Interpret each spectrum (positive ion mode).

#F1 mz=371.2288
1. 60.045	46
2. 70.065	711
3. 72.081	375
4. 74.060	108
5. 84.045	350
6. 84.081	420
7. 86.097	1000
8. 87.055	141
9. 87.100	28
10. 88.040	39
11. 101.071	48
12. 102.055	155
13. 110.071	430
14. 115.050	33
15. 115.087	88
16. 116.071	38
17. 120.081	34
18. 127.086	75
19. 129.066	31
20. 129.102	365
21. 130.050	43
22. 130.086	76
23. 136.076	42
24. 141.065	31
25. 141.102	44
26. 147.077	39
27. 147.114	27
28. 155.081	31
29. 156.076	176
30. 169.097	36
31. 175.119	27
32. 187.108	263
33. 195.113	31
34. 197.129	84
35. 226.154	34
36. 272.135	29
C17H31N4O5+; most likely C17H30N4O5 as [M+H]+. No structure assigned. This scan alone may not settle the call. Observed at 74 s.
Fragment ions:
- 197.129: C10H17N2O2+
- 187.108: C8H15N2O3+
- 156.076: C6H10N3O2+
- 141.102: C7H13N2O+
- 136.076: C8H10NO+
- 130.086: C6H12NO2+
- 130.050: C5H8NO3+
- 127.086: C6H11N2O+
- 115.087: C5H11N2O+
- 110.071: C5H8N3+
- 102.055: C4H8NO2+
- 101.071: C4H9N2O+
- 87.055: C3H7N2O+
- 86.097: C5H12N+
- 84.081: C5H10N+
- 84.045: C4H6NO+
- 74.060: C3H8NO+
- 72.081: C4H10N+
- 70.065: C4H8N+
- 60.045: C2H6NO+

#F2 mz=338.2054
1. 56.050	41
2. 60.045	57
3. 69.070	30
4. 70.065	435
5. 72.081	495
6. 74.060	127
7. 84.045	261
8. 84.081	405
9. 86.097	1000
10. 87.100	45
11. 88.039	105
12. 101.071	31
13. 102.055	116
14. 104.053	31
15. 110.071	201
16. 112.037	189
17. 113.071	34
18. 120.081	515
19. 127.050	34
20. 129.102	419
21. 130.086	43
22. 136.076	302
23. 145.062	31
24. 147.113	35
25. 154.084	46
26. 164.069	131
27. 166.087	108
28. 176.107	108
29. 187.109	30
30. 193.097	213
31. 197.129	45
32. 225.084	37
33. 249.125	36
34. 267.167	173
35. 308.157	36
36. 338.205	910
Tentative composition C15H29N3NaO4+. Observed at 70 s.
Fragment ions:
- 338.205: C15H29N3NaO4+ (precursor)
- 267.167: C12H24N2NaO3+ loss of C3H5NO
- 176.107: C11H14NO+
- 166.087: C9H12NO2+
- 164.069: C7H11NNaO2+
- 154.084: C6H13NNaO2+
- 136.076: C8H10NO+
- 130.086: C6H12NO2+
- 120.081: C8H10N+
- 112.037: C3H7NNaO2+
- 110.071: C5H8N3+
- 102.055: C4H8NO2+
- 88.039: C3H6NO2+
- 86.097: C5H12N+
- 84.081: C5H10N+
- 84.045: C4H6NO+
- 74.060: C3H8NO+
- 72.081: C4H10N+
- 70.065: C4H8N+
- 60.045: C2H6NO+
- 56.050: C3H6N+

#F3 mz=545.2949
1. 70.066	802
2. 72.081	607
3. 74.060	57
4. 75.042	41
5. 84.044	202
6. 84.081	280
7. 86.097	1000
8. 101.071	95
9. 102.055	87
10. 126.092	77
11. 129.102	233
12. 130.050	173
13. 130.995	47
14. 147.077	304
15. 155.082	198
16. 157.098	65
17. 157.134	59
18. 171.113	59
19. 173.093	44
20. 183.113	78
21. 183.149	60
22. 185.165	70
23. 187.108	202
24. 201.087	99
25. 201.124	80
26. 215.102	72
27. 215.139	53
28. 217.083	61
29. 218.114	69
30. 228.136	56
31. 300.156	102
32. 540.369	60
C23H41N6O9+; most likely C23H40N6O9 as [M+H]+. No structure assigned. Class: Polypeptides. This scan alone may not settle the call. Observed at 71 s.
Fragment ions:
- 300.156: C13H22N3O5+
- 218.114: C8H16N3O4+
- 215.139: C10H19N2O3+
- 215.102: C9H15N2O4+
- 201.124: C9H17N2O3+
- 201.087: C8H13N2O4+
- 187.108: C8H15N2O3+
- 185.165: C10H21N2O+
- 183.149: C10H19N2O+
- 183.113: C9H15N2O2+
- 173.093: C7H13N2O3+
- 171.113: C8H15N2O2+
- 157.134: C8H17N2O+
- 157.098: C7H13N2O2+
- 155.082: C7H11N2O2+
- 147.077: C5H11N2O3+
- 130.050: C5H8NO3+
- 126.092: C7H12NO+
- 102.055: C4H8NO2+
- 101.071: C4H9N2O+
- 86.097: C5H12N+
- 84.081: C5H10N+
- 84.044: C4H6NO+
- 74.060: C3H8NO+
- 72.081: C4H10N+
- 70.066: C4H8N+

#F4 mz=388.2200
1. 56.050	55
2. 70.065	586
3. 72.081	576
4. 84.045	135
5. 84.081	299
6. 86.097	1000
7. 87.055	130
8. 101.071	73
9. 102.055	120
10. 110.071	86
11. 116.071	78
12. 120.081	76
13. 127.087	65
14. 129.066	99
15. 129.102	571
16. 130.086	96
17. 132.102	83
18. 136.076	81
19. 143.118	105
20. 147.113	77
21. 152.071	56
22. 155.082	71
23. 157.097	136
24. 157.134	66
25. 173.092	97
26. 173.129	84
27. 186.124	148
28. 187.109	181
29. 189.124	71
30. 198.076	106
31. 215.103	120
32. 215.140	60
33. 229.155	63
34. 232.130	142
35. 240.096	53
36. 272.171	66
C16H30N5O6+; most likely C16H29N5O6 as [M+H]+. No structure assigned. Class: Polypeptides. Observed at 76 s.
Fragment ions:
- 272.171: C11H22N5O3+
- 232.130: C9H18N3O4+
- 229.155: C11H21N2O3+
- 215.140: C10H19N2O3+
- 215.103: C9H15N2O4+
- 198.076: C9H12NO4+
- 189.124: C8H17N2O3+
- 187.109: C8H15N2O3+
- 186.124: C8H16N3O2+
- 173.129: C8H17N2O2+
- 173.092: C7H13N2O3+
- 157.134: C8H17N2O+
- 157.097: C7H13N2O2+
- 155.082: C7H11N2O2+
- 152.071: C8H10NO2+
- 147.113: C6H15N2O2+
- 143.118: C7H15N2O+
- 136.076: C8H10NO+
- 132.102: C6H14NO2+
- 130.086: C6H12NO2+
- 129.066: C5H9N2O2+
- 127.087: C6H11N2O+
- 120.081: C8H10N+
- 116.071: C5H10NO2+
- 110.071: C5H8N3+
- 102.055: C4H8NO2+
- 101.071: C4H9N2O+
- 87.055: C3H7N2O+
- 86.097: C5H12N+
- 84.081: C5H10N+
- 84.045: C4H6NO+
- 72.081: C4H10N+
- 70.065: C4H8N+
- 56.050: C3H6N+

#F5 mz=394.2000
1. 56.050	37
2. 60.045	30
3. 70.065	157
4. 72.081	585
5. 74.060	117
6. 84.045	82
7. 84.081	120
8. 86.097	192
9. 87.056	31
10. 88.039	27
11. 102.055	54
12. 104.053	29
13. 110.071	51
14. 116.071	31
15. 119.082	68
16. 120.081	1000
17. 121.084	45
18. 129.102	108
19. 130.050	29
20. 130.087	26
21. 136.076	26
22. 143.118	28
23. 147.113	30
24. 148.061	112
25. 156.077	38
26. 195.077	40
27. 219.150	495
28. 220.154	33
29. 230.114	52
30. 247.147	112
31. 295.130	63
By mass alone: 148.061 C5H10NO4+, 120.081 C8H10N+, 119.082 C4H11N2O2+, 110.071 C5H8N3+, 102.055 C4H8NO2+, 86.097 C5H12N+, 84.081 C5H10N+, 84.045 C4H6NO+, 74.060 C3H8NO+, 72.081 C4H10N+, 70.065 C4H8N+. Often a marker: 120.081 (phenylalanine immonium), 86.097 (leucine or isoleucine immonium), 70.065 (proline immonium); isomers are possible. Candidate ion formulas, none certain: C16H32N3O6S+ (score 0.37, explains 97%). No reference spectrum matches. Observed at 73 s.

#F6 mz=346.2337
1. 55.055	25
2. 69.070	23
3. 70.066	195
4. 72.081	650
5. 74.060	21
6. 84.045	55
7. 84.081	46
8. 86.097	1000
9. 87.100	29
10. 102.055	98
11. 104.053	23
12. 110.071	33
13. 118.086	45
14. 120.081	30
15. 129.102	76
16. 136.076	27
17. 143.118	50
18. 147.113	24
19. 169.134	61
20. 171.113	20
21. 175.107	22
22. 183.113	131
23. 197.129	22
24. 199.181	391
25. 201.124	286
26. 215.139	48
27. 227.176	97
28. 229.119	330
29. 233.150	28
Tentatively Leu-Thr-Ile, CCC(C)C(NC(=O)C(NC(=O)C(N)CC(C)C)C(C)O)C(=O)O or a related isomer (C16H31N3O5, [M+H]+). Class: Polypeptides. Observed at 68 s.
Fragment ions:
- 229.119: C10H17N2O4+
- 227.176: C12H23N2O2+
- 215.139: C10H19N2O3+
- 201.124: C9H17N2O3+
- 199.181: C11H23N2O+
- 183.113: C9H15N2O2+
- 169.134: C9H17N2O+
- 143.118: C7H15N2O+
- 118.086: C5H12NO2+
- 102.055: C4H8NO2+
- 86.097: C5H12N+
- 84.081: C5H10N+
- 84.045: C4H6NO+
- 72.081: C4H10N+
- 70.066: C4H8N+

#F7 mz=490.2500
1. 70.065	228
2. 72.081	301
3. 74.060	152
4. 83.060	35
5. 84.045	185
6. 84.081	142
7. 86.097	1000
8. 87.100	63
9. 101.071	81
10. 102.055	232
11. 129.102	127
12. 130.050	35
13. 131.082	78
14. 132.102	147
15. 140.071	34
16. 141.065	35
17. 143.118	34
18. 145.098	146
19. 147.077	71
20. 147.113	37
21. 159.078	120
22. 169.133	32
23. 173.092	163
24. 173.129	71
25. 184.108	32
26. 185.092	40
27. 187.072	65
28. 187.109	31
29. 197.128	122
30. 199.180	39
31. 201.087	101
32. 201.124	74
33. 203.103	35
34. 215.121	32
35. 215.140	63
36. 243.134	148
Tentative composition C20H36N5O9+. Another ion of the same compound would help confirm this. Observed at 75 s.
Fragment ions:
- 243.134: C11H19N2O4+
- 215.140: C10H19N2O3+
- 201.124: C9H17N2O3+
- 201.087: C8H13N2O4+
- 187.072: C7H11N2O4+
- 173.129: C8H17N2O2+
- 173.092: C7H13N2O3+
- 159.078: C6H11N2O3+
- 147.077: C5H11N2O3+
- 145.098: C6H13N2O2+
- 132.102: C6H14NO2+
- 131.082: C5H11N2O2+
- 102.055: C4H8NO2+
- 101.071: C4H9N2O+
- 86.097: C5H12N+
- 84.081: C5H10N+
- 84.045: C4H6NO+
- 74.060: C3H8NO+
- 72.081: C4H10N+
- 70.065: C4H8N+

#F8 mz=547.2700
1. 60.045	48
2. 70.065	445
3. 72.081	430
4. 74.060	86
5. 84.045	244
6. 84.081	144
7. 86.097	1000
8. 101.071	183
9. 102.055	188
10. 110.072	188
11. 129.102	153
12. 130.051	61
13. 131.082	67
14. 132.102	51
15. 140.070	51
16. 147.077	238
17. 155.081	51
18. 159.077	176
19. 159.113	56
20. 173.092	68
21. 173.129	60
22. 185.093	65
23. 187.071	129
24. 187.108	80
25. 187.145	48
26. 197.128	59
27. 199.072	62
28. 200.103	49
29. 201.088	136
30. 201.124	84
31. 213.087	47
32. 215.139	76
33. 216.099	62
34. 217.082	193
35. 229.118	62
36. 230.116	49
By mass alone: 173.129 C8H17N2O2+, 173.092 C7H13N2O3+, 159.113 C7H15N2O2+, 159.077 C6H11N2O3+, 155.081 C7H11N2O2+, 147.077 C5H11N2O3+, 132.102 C6H14NO2+, 131.082 C5H11N2O2+, 130.051 C5H8NO3+, 110.072 C5H8N3+, 102.055 C4H8NO2+, 101.071 C4H9N2O+, 86.097 C5H12N+, 84.081 C5H10N+, 84.045 C4H6NO+, 74.060 C3H8NO+, 72.081 C4H10N+, 70.065 C4H8N+. Often a marker: 110.072 (histidine immonium), 84.045 (glutamate or glutamine fragment), 70.065 (proline immonium); isomers are possible. Candidate ion formulas, none certain: C21H43N2O14+ (score 0.21, explains 95%). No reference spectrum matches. Observed at 69 s.

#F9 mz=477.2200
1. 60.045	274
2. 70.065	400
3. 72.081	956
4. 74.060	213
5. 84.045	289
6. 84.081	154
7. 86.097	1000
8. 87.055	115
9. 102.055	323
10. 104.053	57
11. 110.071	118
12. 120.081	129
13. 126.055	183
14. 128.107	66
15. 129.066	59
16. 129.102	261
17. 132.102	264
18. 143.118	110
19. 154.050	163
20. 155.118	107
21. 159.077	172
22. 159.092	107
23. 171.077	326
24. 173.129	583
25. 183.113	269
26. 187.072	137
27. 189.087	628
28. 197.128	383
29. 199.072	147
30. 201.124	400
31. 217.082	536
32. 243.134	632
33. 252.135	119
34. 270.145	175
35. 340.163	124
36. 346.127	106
Tentative composition C23H30N6NaO4+. Another ion of the same compound would help confirm this. Observed at 70 s.
Fragment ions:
- 346.127: C17H17N5NaO2+
- 340.163: C17H23N3NaO3+
- 270.145: C12H20N3O4+
- 252.135: C12H18N3O3+
- 201.124: C9H17N2O3+
- 199.072: C8H11N2O4+
- 197.128: C10H17N2O2+
- 189.087: C7H13N2O4+
- 187.072: C7H11N2O4+
- 183.113: C9H15N2O2+
- 173.129: C8H17N2O2+
- 171.077: C7H11N2O3+
- 159.092: C10H11N2+
- 159.077: C6H11N2O3+
- 155.118: C8H15N2O+
- 154.050: C7H8NO3+
- 143.118: C7H15N2O+
- 132.102: C6H14NO2+
- 129.066: C5H9N2O2+
- 128.107: C7H14NO+
- 126.055: C6H8NO2+
- 120.081: C8H10N+
- 110.071: C5H8N3+
- 102.055: C4H8NO2+
- 87.055: C3H7N2O+
- 86.097: C5H12N+
- 84.081: C5H10N+
- 84.045: C4H6NO+
- 74.060: C3H8NO+
- 72.081: C4H10N+
- 70.065: C4H8N+
- 60.045: C2H6NO+

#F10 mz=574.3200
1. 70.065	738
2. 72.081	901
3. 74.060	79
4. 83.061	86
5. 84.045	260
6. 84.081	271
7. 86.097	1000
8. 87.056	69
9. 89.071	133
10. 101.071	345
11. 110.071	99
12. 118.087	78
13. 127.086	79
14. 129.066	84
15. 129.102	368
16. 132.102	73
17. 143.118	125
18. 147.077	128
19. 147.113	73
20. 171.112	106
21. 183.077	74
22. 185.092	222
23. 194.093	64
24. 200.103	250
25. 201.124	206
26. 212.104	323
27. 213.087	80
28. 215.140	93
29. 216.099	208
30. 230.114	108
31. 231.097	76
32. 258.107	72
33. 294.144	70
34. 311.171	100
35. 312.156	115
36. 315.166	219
Tentative composition C24H44N7O9+. This spectrum alone may not be enough to confirm it. Observed at 73 s.
Fragment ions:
- 231.097: C9H15N2O5+
- 215.140: C10H19N2O3+
- 213.087: C9H13N2O4+
- 212.104: C9H14N3O3+
- 201.124: C9H17N2O3+
- 200.103: C8H14N3O3+
- 194.093: C9H12N3O2+
- 185.092: C8H13N2O3+
- 183.077: C8H11N2O3+
- 171.112: C8H15N2O2+
- 147.113: C6H15N2O2+
- 147.077: C5H11N2O3+
- 143.118: C7H15N2O+
- 132.102: C6H14NO2+
- 129.066: C5H9N2O2+
- 127.086: C6H11N2O+
- 118.087: C5H12NO2+
- 110.071: C5H8N3+
- 101.071: C4H9N2O+
- 89.071: C3H9N2O+
- 87.056: C3H7N2O+
- 86.097: C5H12N+
- 84.081: C5H10N+
- 84.045: C4H6NO+
- 83.061: C4H7N2+
- 74.060: C3H8NO+
- 72.081: C4H10N+
- 70.065: C4H8N+

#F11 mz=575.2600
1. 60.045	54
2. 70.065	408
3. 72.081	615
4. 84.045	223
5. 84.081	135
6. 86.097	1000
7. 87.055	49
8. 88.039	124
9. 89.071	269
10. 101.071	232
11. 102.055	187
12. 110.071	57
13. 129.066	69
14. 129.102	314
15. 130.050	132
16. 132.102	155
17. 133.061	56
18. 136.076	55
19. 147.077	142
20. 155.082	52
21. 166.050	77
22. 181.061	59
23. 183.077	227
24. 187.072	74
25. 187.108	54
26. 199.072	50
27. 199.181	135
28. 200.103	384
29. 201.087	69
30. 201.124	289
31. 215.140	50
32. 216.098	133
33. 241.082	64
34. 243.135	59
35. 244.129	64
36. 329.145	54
By mass alone: 155.082 C7H11N2O2+, 147.077 C5H11N2O3+, 136.076 C8H10NO+, 132.102 C6H14NO2+, 130.050 C5H8NO3+, 129.066 C5H9N2O2+, 110.071 C5H8N3+, 102.055 C4H8NO2+, 101.071 C4H9N2O+, 89.071 C3H9N2O+, 88.039 C3H6NO2+, 86.097 C5H12N+, 84.081 C5H10N+, 84.045 C4H6NO+, 72.081 C4H10N+, 70.065 C4H8N+, 60.045 C2H6NO+. Often a marker: 86.097 (leucine or isoleucine immonium), 84.045 (glutamate or glutamine fragment), 70.065 (proline immonium); isomers are possible. Formula: undetermined. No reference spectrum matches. Observed at 69 s.

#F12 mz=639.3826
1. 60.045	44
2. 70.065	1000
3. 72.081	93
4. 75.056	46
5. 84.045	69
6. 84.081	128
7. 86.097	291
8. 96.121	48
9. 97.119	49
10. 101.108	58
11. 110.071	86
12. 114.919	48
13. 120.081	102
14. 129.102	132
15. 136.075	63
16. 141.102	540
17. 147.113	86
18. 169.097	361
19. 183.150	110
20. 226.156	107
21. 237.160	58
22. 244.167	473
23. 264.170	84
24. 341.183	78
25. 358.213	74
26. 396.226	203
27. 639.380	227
Tentatively CC(C)CC(NC(=O)C1CCCN1C(=O)C(C)N)C(=O)NC(CC(N)=O)C(=O)N1CCCC1C(=O)NC(CCCCN)C(=O)O or a related isomer (C29H50N8O8, [M+H]+). Class: Peptidomimetics. Observed at 76 s.
Fragment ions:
- 639.380: C29H51N8O8+ (precursor)
- 358.213: C20H28N3O3+
- 264.170: C14H22N3O2+
- 237.160: C13H21N2O2+
- 226.156: C11H20N3O2+
- 183.150: C10H19N2O+
- 169.097: C8H13N2O2+
- 147.113: C6H15N2O2+
- 141.102: C7H13N2O+
- 136.075: C8H10NO+
- 120.081: C8H10N+
- 110.071: C5H8N3+
- 101.108: C5H13N2+
- 86.097: C5H12N+
- 84.081: C5H10N+
- 84.045: C4H6NO+
- 75.056: C2H7N2O+
- 72.081: C4H10N+
- 70.065: C4H8N+
- 60.045: C2H6NO+
Ranked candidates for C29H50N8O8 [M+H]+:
- CC(C)CC(NC(=O)C1CCCN1C(=O)C(C)N)C(=O)NC(CC(N)=O)C(=O)N1CCCC1C(=O)NC(CCCCN)C(=O)O 28%
- something else 72%

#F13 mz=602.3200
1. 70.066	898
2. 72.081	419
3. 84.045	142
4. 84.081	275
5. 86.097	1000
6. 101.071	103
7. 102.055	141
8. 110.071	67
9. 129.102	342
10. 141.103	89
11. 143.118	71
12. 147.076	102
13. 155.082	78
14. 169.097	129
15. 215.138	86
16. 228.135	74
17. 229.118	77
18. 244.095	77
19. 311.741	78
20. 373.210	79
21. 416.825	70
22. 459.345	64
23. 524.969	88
By mass alone: 169.097 C8H13N2O2+, 147.076 C5H11N2O3+, 143.118 C7H15N2O+, 141.103 C7H13N2O+, 110.071 C5H8N3+, 102.055 C4H8NO2+, 101.071 C4H9N2O+, 86.097 C5H12N+, 84.081 C5H10N+, 84.045 C4H6NO+, 72.081 C4H10N+, 70.066 C4H8N+. Often a marker: 86.097 (leucine or isoleucine immonium), 84.081 (lysine or pipecolate immonium), 70.066 (proline immonium); isomers are possible. Formula: undetermined. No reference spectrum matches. Observed at 68 s.

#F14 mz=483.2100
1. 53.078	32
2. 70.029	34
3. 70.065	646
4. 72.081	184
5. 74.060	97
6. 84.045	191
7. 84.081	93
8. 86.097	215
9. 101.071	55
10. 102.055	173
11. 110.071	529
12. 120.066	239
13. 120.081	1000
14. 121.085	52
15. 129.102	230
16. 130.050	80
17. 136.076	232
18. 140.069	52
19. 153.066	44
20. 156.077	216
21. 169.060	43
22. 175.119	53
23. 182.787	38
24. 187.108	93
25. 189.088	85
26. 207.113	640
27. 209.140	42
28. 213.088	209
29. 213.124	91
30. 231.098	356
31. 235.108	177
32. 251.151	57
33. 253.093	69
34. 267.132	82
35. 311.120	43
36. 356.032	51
C21H31N4O9+; most likely C21H30N4O9 as [M+H]+. No structure assigned. Observed at 71 s.
Fragment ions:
- 311.120: C9H19N4O8+
- 253.093: C10H13N4O4+
- 251.151: C12H19N4O2+
- 235.108: C12H15N2O3+
- 231.098: C9H15N2O5+
- 213.124: C10H17N2O3+
- 213.088: C9H13N2O4+
- 209.140: C10H17N4O+
- 207.113: C11H15N2O2+
- 189.088: C7H13N2O4+
- 187.108: C8H15N2O3+
- 175.119: C6H15N4O2+
- 169.060: C7H9N2O3+
- 156.077: C6H10N3O2+
- 153.066: C7H9N2O2+
- 136.076: C8H10NO+
- 130.050: C5H8NO3+
- 120.081: C8H10N+
- 120.066: C4H10NO3+
- 110.071: C5H8N3+
- 102.055: C4H8NO2+
- 101.071: C4H9N2O+
- 86.097: C5H12N+
- 84.081: C5H10N+
- 84.045: C4H6NO+
- 74.060: C3H8NO+
- 72.081: C4H10N+
- 70.065: C4H8N+
Ranked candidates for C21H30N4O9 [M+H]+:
- CC(O)C(NC(=O)C(CCC(=O)O)NC(=O)C(Cc1ccccc1)NC(=O)C(N)CO)C(=O)O (in silico) 17%
- something else 83%

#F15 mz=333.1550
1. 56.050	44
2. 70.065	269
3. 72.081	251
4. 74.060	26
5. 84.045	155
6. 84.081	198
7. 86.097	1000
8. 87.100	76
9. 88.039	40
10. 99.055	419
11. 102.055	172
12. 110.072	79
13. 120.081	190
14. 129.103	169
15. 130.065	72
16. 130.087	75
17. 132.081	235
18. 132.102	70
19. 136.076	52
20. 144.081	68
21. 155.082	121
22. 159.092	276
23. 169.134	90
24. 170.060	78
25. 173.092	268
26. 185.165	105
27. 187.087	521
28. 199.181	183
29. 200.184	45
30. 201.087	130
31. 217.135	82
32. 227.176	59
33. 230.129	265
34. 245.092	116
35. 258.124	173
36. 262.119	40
Likely CC(N)C(=O)NC(Cc1c[nH]c2ccccc12)C(=O)NCC(=O)O or a close isomer (C16H20N4O4, [M+H]+). Observed at 72 s.
Fragment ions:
- 258.124: C14H16N3O2+ loss of C2H5NO2
- 245.092: C13H13N2O3+ loss of C3H8N2O
- 230.129: C13H16N3O+
- 201.087: C8H13N2O4+
- 187.087: C11H11N2O+
- 173.092: C7H13N2O3+
- 170.060: C11H8NO+
- 169.134: C9H17N2O+
- 159.092: C10H11N2+
- 155.082: C7H11N2O2+
- 144.081: C10H10N+
- 136.076: C8H10NO+
- 132.102: C6H14NO2+
- 132.081: C9H10N+
- 130.087: C6H12NO2+
- 130.065: C9H8N+
- 120.081: C8H10N+
- 110.072: C5H8N3+
- 102.055: C4H8NO2+
- 99.055: C4H7N2O+
- 86.097: C5H12N+
- 84.081: C5H10N+
- 84.045: C4H6NO+
- 72.081: C4H10N+
- 70.065: C4H8N+
- 56.050: C3H6N+
Ranked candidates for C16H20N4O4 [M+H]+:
- CC(N)C(=O)NC(Cc1c[nH]c2ccccc12)C(=O)NCC(=O)O 74%
- something else 26%

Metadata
Species: Mus musculus
Instrument: Q Exactive
Study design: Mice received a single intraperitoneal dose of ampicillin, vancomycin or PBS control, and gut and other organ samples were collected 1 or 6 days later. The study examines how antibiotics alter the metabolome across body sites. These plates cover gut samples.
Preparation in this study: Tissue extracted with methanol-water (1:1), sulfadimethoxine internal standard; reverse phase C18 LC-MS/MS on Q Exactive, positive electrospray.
Extract: methanol-water (1:1)
Method: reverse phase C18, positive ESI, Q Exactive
Material: duodenum
Dataset: ABX 3D Mouse Plates 1-16
